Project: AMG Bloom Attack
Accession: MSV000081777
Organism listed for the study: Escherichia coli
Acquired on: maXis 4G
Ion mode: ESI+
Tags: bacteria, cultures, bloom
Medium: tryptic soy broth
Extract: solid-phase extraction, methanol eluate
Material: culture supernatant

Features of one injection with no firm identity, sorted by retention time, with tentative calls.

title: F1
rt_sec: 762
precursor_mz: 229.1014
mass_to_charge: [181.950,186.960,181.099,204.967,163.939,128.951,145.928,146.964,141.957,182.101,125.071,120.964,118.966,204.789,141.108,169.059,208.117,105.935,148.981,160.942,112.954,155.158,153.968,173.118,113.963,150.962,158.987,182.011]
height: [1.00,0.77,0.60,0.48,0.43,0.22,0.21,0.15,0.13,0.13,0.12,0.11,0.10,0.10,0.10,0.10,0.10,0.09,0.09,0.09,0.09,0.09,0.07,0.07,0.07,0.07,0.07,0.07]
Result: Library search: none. No confident formula. Mass differences fit CH4S to 181.099.

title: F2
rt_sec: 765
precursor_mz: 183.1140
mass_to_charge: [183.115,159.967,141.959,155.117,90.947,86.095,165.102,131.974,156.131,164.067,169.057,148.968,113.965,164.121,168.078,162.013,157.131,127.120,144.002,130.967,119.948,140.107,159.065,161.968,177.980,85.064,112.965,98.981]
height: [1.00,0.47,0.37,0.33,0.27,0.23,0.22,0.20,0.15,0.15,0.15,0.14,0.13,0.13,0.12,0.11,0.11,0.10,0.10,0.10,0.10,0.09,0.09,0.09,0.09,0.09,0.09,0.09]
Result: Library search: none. No confident formula. Mass differences fit HNCO to 140.107.

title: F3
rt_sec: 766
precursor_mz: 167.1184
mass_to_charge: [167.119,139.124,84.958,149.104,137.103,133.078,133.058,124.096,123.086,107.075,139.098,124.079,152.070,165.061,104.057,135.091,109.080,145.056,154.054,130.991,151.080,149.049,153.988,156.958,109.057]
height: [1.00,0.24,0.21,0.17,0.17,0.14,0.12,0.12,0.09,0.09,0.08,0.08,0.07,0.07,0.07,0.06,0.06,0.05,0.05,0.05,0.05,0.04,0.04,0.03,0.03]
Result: Best ion formula, uncertain: C9H15N2O+. This scan alone may not settle the call.

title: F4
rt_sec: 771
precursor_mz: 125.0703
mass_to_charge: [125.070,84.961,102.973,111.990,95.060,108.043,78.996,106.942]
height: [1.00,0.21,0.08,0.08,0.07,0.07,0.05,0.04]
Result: Best ion formula, uncertain: C6H9N2O+. This scan alone may not settle the call.

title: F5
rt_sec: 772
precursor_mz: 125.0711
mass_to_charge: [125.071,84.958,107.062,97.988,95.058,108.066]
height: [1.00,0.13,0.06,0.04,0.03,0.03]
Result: Best ion formula, uncertain: C6H9N2O+.

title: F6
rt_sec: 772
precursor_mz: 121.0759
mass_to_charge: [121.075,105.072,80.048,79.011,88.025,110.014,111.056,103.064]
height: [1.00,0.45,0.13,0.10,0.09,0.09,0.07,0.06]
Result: Best ion formula, uncertain: C7H9N2+. This ion alone may not settle the call.

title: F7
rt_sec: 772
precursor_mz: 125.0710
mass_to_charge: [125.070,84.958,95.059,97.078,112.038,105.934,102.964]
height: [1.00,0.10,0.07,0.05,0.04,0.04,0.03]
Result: Best ion formula, uncertain: C6H9N2O+. This scan alone may not settle the call.
